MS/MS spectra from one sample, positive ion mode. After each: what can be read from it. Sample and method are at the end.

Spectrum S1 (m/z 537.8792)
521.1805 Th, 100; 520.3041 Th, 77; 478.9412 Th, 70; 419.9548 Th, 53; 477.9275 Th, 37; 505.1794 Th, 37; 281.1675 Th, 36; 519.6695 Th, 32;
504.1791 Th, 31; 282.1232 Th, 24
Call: Likely inorganic or metal-containing ion. A better scan would help confirm this. Confidence 0.78. Observed at 4667 s.

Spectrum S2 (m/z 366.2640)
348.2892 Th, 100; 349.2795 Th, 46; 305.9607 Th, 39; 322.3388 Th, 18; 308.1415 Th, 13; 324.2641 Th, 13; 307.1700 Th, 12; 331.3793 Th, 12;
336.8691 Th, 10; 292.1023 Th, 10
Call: Tentative composition C21H36NO4+. A better scan would help confirm this. Much of the strong signal is not assigned to this ion. Observed at 4669 s.

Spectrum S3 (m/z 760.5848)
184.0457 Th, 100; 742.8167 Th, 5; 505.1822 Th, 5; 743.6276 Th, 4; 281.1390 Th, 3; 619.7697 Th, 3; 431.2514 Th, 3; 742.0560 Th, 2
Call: The ion is C42H83NO8P+. Observed at 4673 s.

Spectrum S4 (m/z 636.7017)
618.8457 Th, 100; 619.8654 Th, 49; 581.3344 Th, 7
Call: Tentative composition C43H90NO+. Observed at 4676 s.

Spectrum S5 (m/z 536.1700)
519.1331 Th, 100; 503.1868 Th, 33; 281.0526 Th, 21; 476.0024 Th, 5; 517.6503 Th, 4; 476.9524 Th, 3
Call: Likely siloxane background ion. A better scan would help confirm this. Confidence 0.93. Observed at 4697 s.

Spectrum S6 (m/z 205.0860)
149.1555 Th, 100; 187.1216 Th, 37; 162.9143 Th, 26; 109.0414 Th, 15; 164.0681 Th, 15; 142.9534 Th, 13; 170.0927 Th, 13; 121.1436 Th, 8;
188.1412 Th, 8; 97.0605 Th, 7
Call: Tentative composition C12H13O3+. A better scan would help confirm this. Much of the strong signal is not assigned to this ion. Observed at 4704 s.

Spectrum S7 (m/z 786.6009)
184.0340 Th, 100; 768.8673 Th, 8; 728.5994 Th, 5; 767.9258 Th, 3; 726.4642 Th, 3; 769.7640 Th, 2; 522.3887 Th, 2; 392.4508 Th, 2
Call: Tentative composition C44H85NO8P+. Observed at 4706 s.

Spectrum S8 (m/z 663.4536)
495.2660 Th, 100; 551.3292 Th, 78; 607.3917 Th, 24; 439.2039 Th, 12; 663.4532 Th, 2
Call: [M+H]+ of C42H63O4P, probably Tris(2,4-di-tert-butylphenyl)phosphate, CC(C)(C)c1ccc(OP(=O)(Oc2ccc(C(C)(C)C)cc2C(C)(C)C)Oc2ccc(C(C)(C)C)cc2C(C)(C)C)c(C(C)(C)C)c1. Likely class: Organic phosphoric acids and derivatives. Confidence 0.80. Observed at 4714 s.
Assigned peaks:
  m/z 439.2039 C26H32O4P+
  m/z 495.2660 C30H40O4P+
  m/z 551.3292 C34H48O4P+
  m/z 607.3917 C38H56O4P+ (C4H8 lost)
  m/z 663.4532 C42H64O4P+ precursor
Ranked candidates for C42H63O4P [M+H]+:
  Tris(2,4-di-tert-butylphenyl)phosphate, CC(C)(C)c1ccc(OP(=O)(Oc2ccc(C(C)(C)C)cc2C(C)(C)C)Oc2ccc(C(C)(C)C)cc2C(C)(C)C)c(C(C)(C)C)c1 0.80
  tris(3,5-ditert-butylphenyl) phosphate, CC(C)(C)c1cc(OP(=O)(Oc2cc(C(C)(C)C)cc(C(C)(C)C)c2)Oc2cc(C(C)(C)C)cc(C(C)(C)C)c2)cc(C(C)(C)C)c1 0.04
  something else 0.16

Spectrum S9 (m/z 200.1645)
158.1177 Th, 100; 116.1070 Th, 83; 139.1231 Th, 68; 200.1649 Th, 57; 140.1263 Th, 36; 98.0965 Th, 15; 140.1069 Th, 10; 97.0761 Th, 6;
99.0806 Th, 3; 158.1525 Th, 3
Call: C11H22NO2+; most likely C11H21NO2 as [M+H]+. No structure assigned. Confidence 0.74. Observed at 4715 s.
Assigned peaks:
  m/z 98.0965 C6H12N+
  m/z 116.1070 C6H14NO+ (C5H8O lost)
  m/z 140.1069 C8H14NO+ (C3H8O lost)
  m/z 158.1177 C8H16NO2+ (C3H6 lost)
  m/z 200.1649 C11H22NO2+ precursor

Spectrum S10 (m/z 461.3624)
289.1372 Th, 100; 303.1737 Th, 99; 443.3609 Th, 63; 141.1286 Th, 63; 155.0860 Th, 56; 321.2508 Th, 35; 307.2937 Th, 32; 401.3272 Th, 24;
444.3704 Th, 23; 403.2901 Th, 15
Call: The ion is C29H49O4+. A better scan would help confirm this. Much of the strong signal is not assigned to this ion. Observed at 4717 s.

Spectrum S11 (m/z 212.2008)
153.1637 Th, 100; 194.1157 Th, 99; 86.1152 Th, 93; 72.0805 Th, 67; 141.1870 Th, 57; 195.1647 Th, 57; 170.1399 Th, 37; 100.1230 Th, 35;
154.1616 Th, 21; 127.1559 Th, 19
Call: Tentative composition C13H26NO+. Much of the strong signal is not assigned to this ion. Observed at 4718 s.

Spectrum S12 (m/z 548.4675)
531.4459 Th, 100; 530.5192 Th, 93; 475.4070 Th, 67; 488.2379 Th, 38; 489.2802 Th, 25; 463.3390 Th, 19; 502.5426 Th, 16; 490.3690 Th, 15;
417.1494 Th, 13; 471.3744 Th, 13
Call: Tentative composition C34H62NO4+. A better scan would help confirm this. Observed at 4719 s.

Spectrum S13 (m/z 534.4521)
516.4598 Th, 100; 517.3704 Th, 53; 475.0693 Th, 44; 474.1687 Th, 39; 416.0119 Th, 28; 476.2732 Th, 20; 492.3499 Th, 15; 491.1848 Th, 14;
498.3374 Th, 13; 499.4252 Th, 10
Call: Tentative composition C33H60NO4+. A better scan would help confirm this. Observed at 4723 s.

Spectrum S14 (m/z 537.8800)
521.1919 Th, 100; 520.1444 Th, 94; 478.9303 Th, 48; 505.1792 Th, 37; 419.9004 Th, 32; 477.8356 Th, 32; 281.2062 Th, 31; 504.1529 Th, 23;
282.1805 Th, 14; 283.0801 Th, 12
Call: Likely inorganic or metal-containing ion. A better scan would help confirm this. Confidence 0.78. Observed at 4730 s.

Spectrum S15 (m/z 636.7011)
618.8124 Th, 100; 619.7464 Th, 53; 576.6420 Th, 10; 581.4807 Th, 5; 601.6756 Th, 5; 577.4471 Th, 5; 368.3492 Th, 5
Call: Tentative composition C43H90NO+. Observed at 4740 s.

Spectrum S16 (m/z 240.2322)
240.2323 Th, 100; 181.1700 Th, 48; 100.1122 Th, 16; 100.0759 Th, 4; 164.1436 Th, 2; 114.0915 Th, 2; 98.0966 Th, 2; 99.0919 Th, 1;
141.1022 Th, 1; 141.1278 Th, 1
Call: Tentative composition C15H30NO+. Observed at 4750 s.

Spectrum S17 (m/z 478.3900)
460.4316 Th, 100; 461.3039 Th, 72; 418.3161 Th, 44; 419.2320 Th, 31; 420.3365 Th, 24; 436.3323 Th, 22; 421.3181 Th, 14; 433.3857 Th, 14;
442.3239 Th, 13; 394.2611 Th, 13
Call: Tentative composition C29H52NO4+. Much of the strong signal is not assigned to this ion. Observed at 4753 s.

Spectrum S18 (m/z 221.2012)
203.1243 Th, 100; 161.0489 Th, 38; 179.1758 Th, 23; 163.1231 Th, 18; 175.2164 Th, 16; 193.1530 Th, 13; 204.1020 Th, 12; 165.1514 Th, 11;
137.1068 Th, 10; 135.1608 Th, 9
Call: By mass alone: 163.1231 C10H15N2+, 137.1068 C8H13N2+. Observed at 4758 s.

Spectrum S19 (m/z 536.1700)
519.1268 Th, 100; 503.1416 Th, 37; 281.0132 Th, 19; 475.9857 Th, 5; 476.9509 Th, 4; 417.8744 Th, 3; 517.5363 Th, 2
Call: Likely siloxane background ion. A better scan would help confirm this. Confidence 0.93. Observed at 4761 s.

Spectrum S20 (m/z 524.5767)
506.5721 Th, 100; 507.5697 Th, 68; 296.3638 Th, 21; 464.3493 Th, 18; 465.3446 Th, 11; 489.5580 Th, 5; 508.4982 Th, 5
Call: The ion is C35H74NO+. Observed at 4763 s.

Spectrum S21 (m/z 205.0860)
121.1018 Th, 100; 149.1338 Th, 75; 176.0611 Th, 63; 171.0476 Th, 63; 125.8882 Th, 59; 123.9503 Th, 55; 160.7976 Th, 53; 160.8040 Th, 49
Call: Tentative composition C12H13O3+. Observed at 4766 s.

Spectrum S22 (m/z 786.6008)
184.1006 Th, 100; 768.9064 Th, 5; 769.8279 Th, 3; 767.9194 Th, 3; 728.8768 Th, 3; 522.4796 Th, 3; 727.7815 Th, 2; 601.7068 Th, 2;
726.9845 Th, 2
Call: Tentative composition C44H85NO8P+. Confidence 0.59. Observed at 4768 s.

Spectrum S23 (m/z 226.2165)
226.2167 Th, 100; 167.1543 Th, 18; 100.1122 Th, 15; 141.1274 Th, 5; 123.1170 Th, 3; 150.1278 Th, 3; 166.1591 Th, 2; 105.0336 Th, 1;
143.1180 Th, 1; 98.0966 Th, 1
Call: Tentative composition C14H28NO+. The call may need more than this one scan. Confidence 0.84. Observed at 4773 s.
Assigned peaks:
  m/z 98.0966 C6H12N+
  m/z 100.1122 C6H14N+
  m/z 123.1170 C9H15+
  m/z 141.1274 C9H17O+ (C5H11N lost)
  m/z 166.1591 C11H20N+ (C3H8O lost)
  m/z 226.2167 C14H28NO+ precursor

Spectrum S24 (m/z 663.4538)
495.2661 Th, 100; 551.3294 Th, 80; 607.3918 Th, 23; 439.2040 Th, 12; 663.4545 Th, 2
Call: [M+H]+ of C42H63O4P, probably Tris(2,4-di-tert-butylphenyl)phosphate, CC(C)(C)c1ccc(OP(=O)(Oc2ccc(C(C)(C)C)cc2C(C)(C)C)Oc2ccc(C(C)(C)C)cc2C(C)(C)C)c(C(C)(C)C)c1. Likely class: Organic phosphoric acids and derivatives. Confidence 0.80. Observed at 4777 s.
Assigned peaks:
  m/z 439.2040 C26H32O4P+
  m/z 495.2661 C30H40O4P+
  m/z 551.3294 C34H48O4P+
  m/z 607.3918 C38H56O4P+ (C4H8 lost)
  m/z 663.4545 C42H64O4P+ precursor
Ranked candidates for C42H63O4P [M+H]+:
  Tris(2,4-di-tert-butylphenyl)phosphate, CC(C)(C)c1ccc(OP(=O)(Oc2ccc(C(C)(C)C)cc2C(C)(C)C)Oc2ccc(C(C)(C)C)cc2C(C)(C)C)c(C(C)(C)C)c1 0.80
  tris(3,5-ditert-butylphenyl) phosphate, CC(C)(C)c1cc(OP(=O)(Oc2cc(C(C)(C)C)cc(C(C)(C)C)c2)Oc2cc(C(C)(C)C)cc(C(C)(C)C)c2)cc(C(C)(C)C)c1 0.04
  something else 0.16

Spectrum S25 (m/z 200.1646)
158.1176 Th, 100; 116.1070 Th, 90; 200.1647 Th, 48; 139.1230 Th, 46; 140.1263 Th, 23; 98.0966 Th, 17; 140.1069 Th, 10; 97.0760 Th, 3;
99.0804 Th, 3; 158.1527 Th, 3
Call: C11H22NO2+; most likely C11H21NO2 as [M+H]+. No structure assigned. Confidence 0.74. Observed at 4779 s.
Assigned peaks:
  m/z 98.0966 C6H12N+
  m/z 116.1070 C6H14NO+ (C5H8O lost)
  m/z 140.1069 C8H14NO+ (C3H8O lost)
  m/z 158.1176 C8H16NO2+ (C3H6 lost)
  m/z 200.1647 C11H22NO2+ precursor

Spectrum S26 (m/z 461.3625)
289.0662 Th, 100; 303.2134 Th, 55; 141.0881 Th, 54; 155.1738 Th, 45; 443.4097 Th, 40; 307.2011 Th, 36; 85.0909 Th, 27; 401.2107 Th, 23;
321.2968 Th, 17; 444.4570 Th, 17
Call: Tentative composition C29H49O4+. A better scan would help confirm this. Much of the strong signal is not assigned to this ion. Observed at 4780 s.

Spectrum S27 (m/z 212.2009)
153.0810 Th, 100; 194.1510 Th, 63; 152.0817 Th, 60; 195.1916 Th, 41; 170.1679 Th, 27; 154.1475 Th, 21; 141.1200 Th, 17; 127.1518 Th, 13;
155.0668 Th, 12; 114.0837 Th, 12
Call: Tentative composition C13H26NO+. Much of the strong signal is not assigned to this ion. Observed at 4781 s.

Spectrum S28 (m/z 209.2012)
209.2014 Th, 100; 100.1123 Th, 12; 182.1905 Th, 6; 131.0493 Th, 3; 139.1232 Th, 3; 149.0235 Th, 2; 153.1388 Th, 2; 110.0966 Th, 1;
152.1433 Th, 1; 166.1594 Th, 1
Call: C13H25N2+; most likely C13H24N2 as [M+H]+. No structure assigned. Confidence 0.80. Observed at 4781 s.
Assigned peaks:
  m/z 100.1123 C6H14N+
  m/z 110.0966 C7H12N+ (C6H13N lost)
  m/z 139.1232 C8H15N2+ (C5H10 lost)
  m/z 152.1433 C10H18N+ (C3H7N lost)
  m/z 153.1388 C9H17N2+ (C4H8 lost)
  m/z 166.1594 C11H20N+ (C2H5N lost)
  m/z 182.1905 C12H24N+ (HCN lost)
  m/z 209.2014 C13H25N2+ precursor

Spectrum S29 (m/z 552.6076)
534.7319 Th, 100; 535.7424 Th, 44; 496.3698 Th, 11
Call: Tentative composition C37H78NO+. Observed at 4786 s.

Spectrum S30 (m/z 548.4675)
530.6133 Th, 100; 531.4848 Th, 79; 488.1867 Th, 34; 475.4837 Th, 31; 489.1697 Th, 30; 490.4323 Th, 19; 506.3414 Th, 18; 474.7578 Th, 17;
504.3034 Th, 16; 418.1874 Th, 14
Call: Tentative composition C34H62NO4+. A better scan would help confirm this. Much of the strong signal is not assigned to this ion. Observed at 4789 s.

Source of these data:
Species: Homo sapiens
Acquired on: LTQ Orbitrap Velos
Treatment: icMERS-CoV infection
Extract: MPLEx chloroform/methanol, lipid phase
Method: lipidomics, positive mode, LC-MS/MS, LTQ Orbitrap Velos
Material: primary human airway epithelial cells
Time: 36 h
Project: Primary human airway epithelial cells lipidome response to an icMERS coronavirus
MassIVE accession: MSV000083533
